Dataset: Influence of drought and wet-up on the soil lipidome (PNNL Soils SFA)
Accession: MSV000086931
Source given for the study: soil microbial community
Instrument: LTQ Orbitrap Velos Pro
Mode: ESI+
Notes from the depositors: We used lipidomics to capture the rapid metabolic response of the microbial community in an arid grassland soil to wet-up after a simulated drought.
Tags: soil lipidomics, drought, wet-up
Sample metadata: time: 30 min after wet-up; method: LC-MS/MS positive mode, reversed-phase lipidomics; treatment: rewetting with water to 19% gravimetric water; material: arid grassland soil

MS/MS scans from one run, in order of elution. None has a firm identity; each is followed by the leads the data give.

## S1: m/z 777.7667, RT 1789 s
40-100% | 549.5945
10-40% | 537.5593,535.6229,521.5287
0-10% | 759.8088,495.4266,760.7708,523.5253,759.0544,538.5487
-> Ion formula probably C51H101O4+. This scan alone may not settle the call.

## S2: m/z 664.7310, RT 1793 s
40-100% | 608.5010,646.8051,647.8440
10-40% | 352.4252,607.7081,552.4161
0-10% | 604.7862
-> Likely inorganic or metal-containing ion.

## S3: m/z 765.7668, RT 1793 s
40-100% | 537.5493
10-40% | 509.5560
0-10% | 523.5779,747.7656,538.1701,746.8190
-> Ion formula probably C50H101O4+. This scan alone may not settle the call. Much of the strong signal is not assigned to this ion.

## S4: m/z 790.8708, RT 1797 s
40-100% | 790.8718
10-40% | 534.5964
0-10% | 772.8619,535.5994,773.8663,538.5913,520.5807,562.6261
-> Precursor loses H2O to 772.8619. Fragments: 772.8619 C54H110N+, 538.5913 C36H76NO+, 534.5964 C37H76N+, 520.5807 C36H74N+. Tentatively N,N-dioctadecyloctadecan-1-amine oxide, CCCCCCCCCCCCCCCCCC[N+]([O-])(CCCCCCCCCCCCCCCCCC)CCCCCCCCCCCCCCCCCC or a related isomer (C54H111NO, [M+H]+).
Ranked candidates for C54H111NO [M+H]+: N,N-dioctadecyloctadecan-1-amine oxide, CCCCCCCCCCCCCCCCCC[N+]([O-])(CCCCCCCCCCCCCCCCCC)CCCCCCCCCCCCCCCCCC (0.60); other (0.40)

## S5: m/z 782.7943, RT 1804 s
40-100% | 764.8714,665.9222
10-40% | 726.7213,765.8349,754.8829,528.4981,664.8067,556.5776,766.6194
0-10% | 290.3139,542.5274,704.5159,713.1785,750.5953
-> Ion formula probably C50H104NO4+. This ion alone may not settle the call.

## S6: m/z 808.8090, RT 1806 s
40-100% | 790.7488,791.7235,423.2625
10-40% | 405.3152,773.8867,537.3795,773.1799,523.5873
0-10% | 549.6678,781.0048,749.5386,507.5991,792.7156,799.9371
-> Ion formula probably C52H106NO4+. This scan alone may not settle the call.

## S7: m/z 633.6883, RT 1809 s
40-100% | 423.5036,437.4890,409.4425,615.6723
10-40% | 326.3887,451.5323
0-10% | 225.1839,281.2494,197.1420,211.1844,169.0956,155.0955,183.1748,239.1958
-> Ion formula probably C44H89O+. This scan alone may not settle the call.

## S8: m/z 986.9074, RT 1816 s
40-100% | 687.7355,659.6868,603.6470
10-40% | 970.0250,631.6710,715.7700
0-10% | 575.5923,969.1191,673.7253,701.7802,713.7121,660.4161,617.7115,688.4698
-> Fragments: 687.7355 C48H95O+, 631.6710 C44H87O+. Likely formula C63H116O6 ([M+NH4]+, ion C63H120NO6+).

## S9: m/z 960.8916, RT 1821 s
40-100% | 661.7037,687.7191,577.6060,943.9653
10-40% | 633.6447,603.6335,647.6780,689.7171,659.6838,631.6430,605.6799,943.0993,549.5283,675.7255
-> Ion formula probably C61H118NO6+.

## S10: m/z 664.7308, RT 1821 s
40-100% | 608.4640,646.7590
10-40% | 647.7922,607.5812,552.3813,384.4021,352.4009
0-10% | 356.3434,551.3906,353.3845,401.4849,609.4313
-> Likely inorganic or metal-containing ion. This scan alone may not settle the call.

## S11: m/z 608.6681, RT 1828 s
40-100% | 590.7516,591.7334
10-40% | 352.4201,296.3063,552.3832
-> Likely inorganic or metal-containing ion. This scan alone may not settle the call.

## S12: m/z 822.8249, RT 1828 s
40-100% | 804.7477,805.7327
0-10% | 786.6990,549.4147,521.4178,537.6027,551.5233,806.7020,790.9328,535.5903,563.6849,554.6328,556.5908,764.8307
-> Ion formula probably C53H108NO4+. This scan alone may not settle the call.

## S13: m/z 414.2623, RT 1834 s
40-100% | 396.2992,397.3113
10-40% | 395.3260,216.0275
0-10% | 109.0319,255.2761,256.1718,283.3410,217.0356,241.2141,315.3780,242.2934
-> Composition C25H36NO4+; not identified further. This scan alone may not settle the call. Much of the strong signal is not assigned to this ion.

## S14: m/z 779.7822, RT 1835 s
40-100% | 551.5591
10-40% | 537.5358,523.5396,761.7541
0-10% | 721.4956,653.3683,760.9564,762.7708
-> Ion formula probably C51H103O4+. This scan alone may not settle the call. Much of the strong signal is not assigned to this ion.

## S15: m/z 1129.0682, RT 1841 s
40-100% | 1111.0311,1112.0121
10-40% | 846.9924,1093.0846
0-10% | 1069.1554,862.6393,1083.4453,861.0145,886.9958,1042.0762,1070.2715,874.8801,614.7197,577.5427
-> Ion formula probably C73H140NO6+. The selected precursor is its M+2 isotope peak.

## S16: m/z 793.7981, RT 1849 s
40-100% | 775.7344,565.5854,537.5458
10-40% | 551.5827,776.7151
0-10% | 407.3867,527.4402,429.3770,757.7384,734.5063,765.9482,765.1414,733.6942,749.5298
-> Ion formula probably C52H105O4+. This scan alone may not settle the call.

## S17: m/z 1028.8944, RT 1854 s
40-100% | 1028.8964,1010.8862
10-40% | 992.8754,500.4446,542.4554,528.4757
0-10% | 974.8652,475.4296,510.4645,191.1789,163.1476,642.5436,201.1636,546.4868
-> Precursor loses H2O to 1010.8862, 2 H2O to 992.8754. Formula: undetermined. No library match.

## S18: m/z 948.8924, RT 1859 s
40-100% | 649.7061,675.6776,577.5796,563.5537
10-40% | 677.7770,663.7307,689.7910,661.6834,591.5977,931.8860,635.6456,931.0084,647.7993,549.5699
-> Composition C60H118NO6+; not identified further.

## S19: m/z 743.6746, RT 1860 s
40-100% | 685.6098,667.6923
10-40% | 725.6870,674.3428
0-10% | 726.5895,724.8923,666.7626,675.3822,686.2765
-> Ion formula probably C49H88N2NaO+. This scan alone may not settle the call.

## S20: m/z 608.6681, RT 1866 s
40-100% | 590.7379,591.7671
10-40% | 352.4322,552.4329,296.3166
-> Likely inorganic or metal-containing ion. This scan alone may not settle the call.

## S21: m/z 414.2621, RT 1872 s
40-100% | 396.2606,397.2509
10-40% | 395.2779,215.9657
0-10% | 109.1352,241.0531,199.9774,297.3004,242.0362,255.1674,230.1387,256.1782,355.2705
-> Composition C25H36NO4+; not identified further. This scan alone may not settle the call. Much of the strong signal is not assigned to this ion.

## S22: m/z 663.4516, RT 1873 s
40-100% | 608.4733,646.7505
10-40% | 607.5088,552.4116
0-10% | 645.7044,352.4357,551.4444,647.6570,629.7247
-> Composition C42H64O4P+; not identified further. This scan alone may not settle the call. Much of the strong signal is not assigned to this ion.

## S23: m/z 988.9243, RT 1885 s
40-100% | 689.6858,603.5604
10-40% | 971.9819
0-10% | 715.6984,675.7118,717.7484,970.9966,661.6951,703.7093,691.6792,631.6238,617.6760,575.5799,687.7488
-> Ion formula probably C63H122NO6+. This scan alone may not settle the call.

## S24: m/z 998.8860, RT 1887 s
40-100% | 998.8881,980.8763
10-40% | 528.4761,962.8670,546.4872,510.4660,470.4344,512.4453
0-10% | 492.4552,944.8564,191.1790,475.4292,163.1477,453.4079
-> Precursor loses H2O to 980.8763, 2 H2O to 962.8670. Formula: undetermined. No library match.

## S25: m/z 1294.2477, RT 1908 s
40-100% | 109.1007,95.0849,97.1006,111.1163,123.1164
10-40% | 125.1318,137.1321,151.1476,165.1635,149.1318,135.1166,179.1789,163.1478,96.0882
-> Fragments with one fitting formula: 123.1164 C9H15+, 111.1163 C8H15+, 109.1007 C8H13+, 97.1006 C7H13+, 95.0849 C7H11+. Formula: undetermined. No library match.

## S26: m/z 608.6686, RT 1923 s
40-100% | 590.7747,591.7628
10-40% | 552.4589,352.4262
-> Likely inorganic or metal-containing ion.

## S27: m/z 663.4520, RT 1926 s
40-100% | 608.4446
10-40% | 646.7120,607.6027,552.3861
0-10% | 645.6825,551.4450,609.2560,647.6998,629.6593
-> Composition C42H64O4P+; not identified further. This scan alone may not settle the call. Much of the strong signal is not assigned to this ion.

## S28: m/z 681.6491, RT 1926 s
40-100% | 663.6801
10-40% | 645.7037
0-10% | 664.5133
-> Ion formula probably C42H85N2O4+. This scan alone may not settle the call. Much of the strong signal is not assigned to this ion.

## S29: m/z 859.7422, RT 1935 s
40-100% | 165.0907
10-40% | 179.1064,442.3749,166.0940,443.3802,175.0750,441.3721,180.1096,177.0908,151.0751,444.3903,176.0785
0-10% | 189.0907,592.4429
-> Fragments with one fitting formula: 165.0907 C10H13O2+, 151.0751 C9H11O2+. Formula: undetermined. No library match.
